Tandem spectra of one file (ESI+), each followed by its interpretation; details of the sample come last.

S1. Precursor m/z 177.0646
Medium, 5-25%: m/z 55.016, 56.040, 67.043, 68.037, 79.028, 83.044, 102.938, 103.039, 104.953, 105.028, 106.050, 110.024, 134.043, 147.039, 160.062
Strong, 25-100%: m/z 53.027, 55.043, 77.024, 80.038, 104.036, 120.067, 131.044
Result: Likely formula C9H8N2O2 ([M+H]+, ion C9H9N2O2+). A better scan would help confirm this. RT 0.5 min.

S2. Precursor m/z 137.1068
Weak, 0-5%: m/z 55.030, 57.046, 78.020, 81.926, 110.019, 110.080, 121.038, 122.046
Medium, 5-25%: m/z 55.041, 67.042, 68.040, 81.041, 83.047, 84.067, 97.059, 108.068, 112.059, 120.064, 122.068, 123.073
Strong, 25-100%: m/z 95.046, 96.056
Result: Likely formula C8H12N2 ([M+H]+, ion C8H13N2+). RT 0.5 min.

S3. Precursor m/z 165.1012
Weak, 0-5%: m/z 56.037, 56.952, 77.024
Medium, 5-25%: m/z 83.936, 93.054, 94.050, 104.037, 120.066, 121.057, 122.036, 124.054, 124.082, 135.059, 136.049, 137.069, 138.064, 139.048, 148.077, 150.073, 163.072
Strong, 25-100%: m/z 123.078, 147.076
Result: Best ion formula, uncertain: C9H13N2O+. A better scan would help confirm this. Some main peaks are unassigned, so the spectrum may be mixed. RT 0.5 min.

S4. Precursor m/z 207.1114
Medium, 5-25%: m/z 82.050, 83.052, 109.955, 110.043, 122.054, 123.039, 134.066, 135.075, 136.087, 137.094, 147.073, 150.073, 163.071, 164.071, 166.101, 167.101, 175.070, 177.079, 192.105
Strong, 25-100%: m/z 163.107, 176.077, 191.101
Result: Best ion formula, uncertain: C11H15N2O2+. A better scan would help confirm this. Some main peaks are unassigned, so the spectrum may be mixed. RT 0.5 min.

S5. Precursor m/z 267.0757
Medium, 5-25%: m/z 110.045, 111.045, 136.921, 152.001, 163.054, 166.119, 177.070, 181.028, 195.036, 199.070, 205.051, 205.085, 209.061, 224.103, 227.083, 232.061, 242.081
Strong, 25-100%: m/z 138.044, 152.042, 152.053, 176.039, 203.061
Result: Best ion formula, uncertain: C10H16N2NaO3S+. A better scan would help confirm this. RT 0.5 min.
Candidates for C10H16N2O3S [M+Na]+, with the chance of each: Cyclo(L-Pro-OMet), C[S+]([O-])CCC1NC(=O)C2CCCN2C1=O: 0.26 | other: 0.74

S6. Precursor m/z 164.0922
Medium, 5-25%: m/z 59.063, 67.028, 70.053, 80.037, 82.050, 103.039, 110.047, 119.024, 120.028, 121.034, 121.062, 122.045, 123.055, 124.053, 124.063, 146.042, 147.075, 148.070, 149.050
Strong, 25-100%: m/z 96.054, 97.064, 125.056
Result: The ion is C7H10N5+. A better scan would help confirm this. RT 0.6 min.

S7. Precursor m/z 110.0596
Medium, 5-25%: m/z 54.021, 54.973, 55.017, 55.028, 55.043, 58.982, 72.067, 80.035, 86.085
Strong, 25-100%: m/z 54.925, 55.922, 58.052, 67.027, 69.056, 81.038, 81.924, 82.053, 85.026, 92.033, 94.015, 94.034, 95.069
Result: Best ion formula, uncertain: C6H8NO+. RT 0.6 min.

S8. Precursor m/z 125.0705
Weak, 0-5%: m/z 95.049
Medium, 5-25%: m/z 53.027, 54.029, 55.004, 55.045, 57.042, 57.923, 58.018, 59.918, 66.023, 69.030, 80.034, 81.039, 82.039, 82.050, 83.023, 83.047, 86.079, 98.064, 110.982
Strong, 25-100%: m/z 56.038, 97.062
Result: Likely formula C6H8N2O ([M+H]+, ion C6H9N2O+). RT 0.6 min.
Candidates for C6H8N2O [M+H]+, with the chance of each: 2-methoxy-3-methylpyrazine, COc1nccnc1C: 0.18 | 3-oxa-6,7-diazatricyclo[3.2.2.02,4]non-6-ene, C1CC2N=NC1C1OC21: 0.04 | other: 0.78

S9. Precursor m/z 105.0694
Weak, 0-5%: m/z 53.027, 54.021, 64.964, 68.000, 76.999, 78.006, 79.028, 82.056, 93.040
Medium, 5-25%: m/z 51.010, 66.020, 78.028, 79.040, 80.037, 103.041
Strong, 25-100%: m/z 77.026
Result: Best ion formula, uncertain: C8H9+. A better scan would help confirm this. Some main peaks are unassigned, so the spectrum may be mixed. RT 0.6 min.

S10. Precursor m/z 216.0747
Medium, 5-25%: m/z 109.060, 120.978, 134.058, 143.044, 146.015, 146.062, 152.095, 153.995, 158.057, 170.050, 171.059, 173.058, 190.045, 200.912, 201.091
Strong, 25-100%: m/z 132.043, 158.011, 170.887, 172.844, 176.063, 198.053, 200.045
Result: Best ion formula, uncertain: C11H10N3O2+. A better scan would help confirm this. RT 0.7 min.

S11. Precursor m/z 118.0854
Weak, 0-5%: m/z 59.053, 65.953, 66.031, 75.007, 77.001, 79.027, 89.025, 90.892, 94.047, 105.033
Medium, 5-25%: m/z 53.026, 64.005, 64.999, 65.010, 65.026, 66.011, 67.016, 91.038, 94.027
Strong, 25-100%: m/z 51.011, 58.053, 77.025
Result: Best ion formula, uncertain: C5H12NO2+. A better scan would help confirm this. Some main peaks are unassigned, so the spectrum may be mixed. RT 0.7 min.

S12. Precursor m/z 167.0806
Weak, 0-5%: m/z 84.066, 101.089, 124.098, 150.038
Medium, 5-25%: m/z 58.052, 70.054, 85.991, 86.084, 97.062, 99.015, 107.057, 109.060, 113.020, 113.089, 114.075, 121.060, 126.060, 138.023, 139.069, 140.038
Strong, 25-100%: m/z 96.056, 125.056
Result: Best ion formula, uncertain: C8H11N2O2+. A better scan would help confirm this. Some main peaks are unassigned, so the spectrum may be mixed. RT 0.7 min.

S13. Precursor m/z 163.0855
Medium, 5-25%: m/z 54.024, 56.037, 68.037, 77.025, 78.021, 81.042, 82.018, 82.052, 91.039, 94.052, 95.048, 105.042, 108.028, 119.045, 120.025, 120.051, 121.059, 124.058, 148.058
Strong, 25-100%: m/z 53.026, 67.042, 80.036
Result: Best ion formula, uncertain: C9H11N2O+. RT 0.8 min.

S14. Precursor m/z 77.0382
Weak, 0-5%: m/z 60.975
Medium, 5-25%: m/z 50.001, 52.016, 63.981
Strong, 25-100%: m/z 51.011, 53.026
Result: Best ion formula, uncertain: C6H5+. RT 0.8 min.

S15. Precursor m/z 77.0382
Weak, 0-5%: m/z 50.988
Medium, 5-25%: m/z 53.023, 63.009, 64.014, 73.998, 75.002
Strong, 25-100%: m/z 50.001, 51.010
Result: Best ion formula, uncertain: C6H5+. A better scan would help confirm this. Some main peaks are unassigned, so the spectrum may be mixed. RT 0.8 min.

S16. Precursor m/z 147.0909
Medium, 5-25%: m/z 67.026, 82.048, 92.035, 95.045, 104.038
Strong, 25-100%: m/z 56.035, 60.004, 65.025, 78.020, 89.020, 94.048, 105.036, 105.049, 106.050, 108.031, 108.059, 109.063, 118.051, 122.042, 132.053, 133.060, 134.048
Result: Best ion formula, uncertain: C9H11N2+. A better scan would help confirm this. RT 0.9 min.

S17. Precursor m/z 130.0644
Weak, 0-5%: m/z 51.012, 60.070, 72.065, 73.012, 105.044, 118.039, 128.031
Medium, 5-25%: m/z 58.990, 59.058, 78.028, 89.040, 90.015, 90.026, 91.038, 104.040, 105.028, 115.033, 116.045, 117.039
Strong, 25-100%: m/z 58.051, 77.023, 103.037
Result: The ion is C9H8N+. A better scan would help confirm this. Some main peaks are unassigned, so the spectrum may be mixed. RT 1.0 min.

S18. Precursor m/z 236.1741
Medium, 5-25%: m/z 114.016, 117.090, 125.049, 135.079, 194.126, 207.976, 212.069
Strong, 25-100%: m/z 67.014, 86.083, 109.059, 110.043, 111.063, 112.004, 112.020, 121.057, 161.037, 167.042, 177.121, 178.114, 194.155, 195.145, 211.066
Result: Mass differences fit C3H6 to 194.126. RT 1.0 min.

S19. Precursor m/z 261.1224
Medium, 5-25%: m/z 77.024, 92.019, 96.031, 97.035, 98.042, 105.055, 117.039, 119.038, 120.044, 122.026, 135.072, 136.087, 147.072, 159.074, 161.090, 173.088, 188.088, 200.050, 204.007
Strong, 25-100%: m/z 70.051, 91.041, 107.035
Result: Fragments: 161.090 C6H13N2O3+, 120.044 C7H6NO+, 105.055 C4H9O3+, 77.024 C2H5O3+. Best ion formula, uncertain: C14H17N2O3+. RT 1.0 min.

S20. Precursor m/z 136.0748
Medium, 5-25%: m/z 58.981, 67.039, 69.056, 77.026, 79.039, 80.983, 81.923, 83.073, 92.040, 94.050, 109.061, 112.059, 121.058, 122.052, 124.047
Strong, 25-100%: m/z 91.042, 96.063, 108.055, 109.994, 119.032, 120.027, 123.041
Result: Best ion formula, uncertain: C8H10NO+. RT 1.0 min.

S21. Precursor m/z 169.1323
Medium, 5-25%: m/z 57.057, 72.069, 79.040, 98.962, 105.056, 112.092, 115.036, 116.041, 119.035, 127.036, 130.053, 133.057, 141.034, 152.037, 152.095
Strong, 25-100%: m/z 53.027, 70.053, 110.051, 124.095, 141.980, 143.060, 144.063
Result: The ion is C9H17N2O+. A better scan would help confirm this. Some main peaks are unassigned, so the spectrum may be mixed. RT 1.0 min.

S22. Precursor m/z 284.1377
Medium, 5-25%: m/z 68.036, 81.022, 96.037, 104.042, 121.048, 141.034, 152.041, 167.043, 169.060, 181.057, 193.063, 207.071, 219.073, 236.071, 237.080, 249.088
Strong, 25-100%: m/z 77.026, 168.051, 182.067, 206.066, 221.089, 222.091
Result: Best ion formula, uncertain: C16H18N3O2+. A better scan would help confirm this. Some main peaks are unassigned, so the spectrum may be mixed. RT 1.1 min.

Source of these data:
Organism: Antarctic bacteria
Acquired on: Agilent QTOF
Medium: IMA
Treatment: sodium nitroprusside (SNP)
Project: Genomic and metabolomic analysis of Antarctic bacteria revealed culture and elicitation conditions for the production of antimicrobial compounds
